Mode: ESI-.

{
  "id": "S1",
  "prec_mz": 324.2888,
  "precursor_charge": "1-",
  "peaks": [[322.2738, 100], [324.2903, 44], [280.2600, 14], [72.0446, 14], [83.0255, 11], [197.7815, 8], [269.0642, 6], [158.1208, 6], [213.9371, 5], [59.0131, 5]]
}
Tentative composition C20H38NO2-. It comes off at 202 s. Energy setting: 20.

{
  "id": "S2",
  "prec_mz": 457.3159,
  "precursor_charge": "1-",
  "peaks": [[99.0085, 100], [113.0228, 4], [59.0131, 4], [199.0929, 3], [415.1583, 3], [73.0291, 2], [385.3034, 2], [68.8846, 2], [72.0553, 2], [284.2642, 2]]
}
Tentative composition C25H45O7-. It comes off at 203 s. Energy setting: 20.
Fragment ions: 99.0085 C4H3O3-

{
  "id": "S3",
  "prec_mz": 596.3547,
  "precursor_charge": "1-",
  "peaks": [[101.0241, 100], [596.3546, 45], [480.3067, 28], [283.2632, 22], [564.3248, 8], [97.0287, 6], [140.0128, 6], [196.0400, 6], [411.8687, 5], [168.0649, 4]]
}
C28H55NO10P-; most likely C28H56NO10P as [M-H]-. No structure assigned. It comes off at 206 s. Energy setting: 20.
Chance of each structure for C28H56NO10P [M-H]-: 14% CCCCCCCCCCCCCCCCCC(=O)OCC(COP(=O)(O)OCCN)OC(=O)CCC(O)OC (in silico); 86% none of these
Fragment ions: 97.0287 C5H5O2-; 101.0241 C4H5O3-; 283.2632 C18H35O2-; 480.3067 C23H47NO7P-; 596.3546 precursor

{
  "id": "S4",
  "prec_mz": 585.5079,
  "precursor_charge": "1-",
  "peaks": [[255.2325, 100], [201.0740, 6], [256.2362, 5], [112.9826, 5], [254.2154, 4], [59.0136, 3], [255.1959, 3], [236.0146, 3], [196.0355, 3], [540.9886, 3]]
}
Tentative composition C35H69O6-. It comes off at 205 s. Energy setting: 20.
Fragment ions: 255.2325 C16H31O2-

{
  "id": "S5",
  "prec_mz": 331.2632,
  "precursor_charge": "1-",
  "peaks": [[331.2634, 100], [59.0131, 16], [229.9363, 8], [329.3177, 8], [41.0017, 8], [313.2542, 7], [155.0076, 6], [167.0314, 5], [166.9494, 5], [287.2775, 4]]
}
C22H35O2-; most likely C22H36O2 as [M-H]-. No structure assigned. It comes off at 198 s. Energy setting: 20.

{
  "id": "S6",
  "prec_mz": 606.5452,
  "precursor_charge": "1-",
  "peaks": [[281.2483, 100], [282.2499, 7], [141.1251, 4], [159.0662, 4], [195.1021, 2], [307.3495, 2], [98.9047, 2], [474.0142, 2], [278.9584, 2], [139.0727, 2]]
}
Tentative composition C38H72NO4-. It comes off at 201 s. Energy setting: 20.
Fragment ions: 281.2483 C18H33O2-

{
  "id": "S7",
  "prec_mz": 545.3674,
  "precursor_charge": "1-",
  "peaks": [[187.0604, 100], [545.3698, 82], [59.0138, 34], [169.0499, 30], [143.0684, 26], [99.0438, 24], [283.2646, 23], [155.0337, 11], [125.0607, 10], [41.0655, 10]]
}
By mass alone: 125.0607 C7H9O2-, 59.0138 C2H3O2-. It comes off at 194 s. Energy setting: 20.

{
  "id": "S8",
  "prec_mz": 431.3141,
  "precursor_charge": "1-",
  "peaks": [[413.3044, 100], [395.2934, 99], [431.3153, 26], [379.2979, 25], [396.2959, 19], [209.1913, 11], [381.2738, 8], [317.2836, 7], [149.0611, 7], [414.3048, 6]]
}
Neutral losses: H2O to 413.3044, 2 H2O to 395.2934. Tentative formulas, best first: C27H43O4- (50% of fragment height). If right, neutral C27H44O4, [M-H]-. Assuming C27H43O4-: main product ions: 413.3044 C27H41O3-, 395.2934 C27H39O2-, 317.2836 C22H37O-, 209.1913 C14H25O-, 149.0611 C9H9O2-. It comes off at 199 s. Energy setting: 20.

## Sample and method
Study organism: Mesocricetus auratus
Mass spectrometer: Agilent 6545 QTOF
Study design: Untargeted lipidomics of Syrian hamster brain across hibernation stages: torpor, arousal and euthermic control. The study uses iterative MS/MS to annotate brain lipids and re-identify a methylated lysophosphatidic acid that increases in torpor.
Preparation in this study: Right brain hemisphere snap-frozen, lipids extracted at CEMBIO; reversed-phase UHPLC (Poroshell 120 EC-C18) with Agilent 6545 QTOF-MS, positive and negative ESI, iterative MS/MS.
Sample metadata: material: Brain; chromatography: Reversed phase; Agilent InfinityLab Poroshell 120 EC-C18 (100 x 3mm,2.7um)
Study: Advanced Lipidomics Using UHPLC-ESI-QTOF-MS/MS Reveals Novel Lipids in Hibernating Syrian Hamsters
Repository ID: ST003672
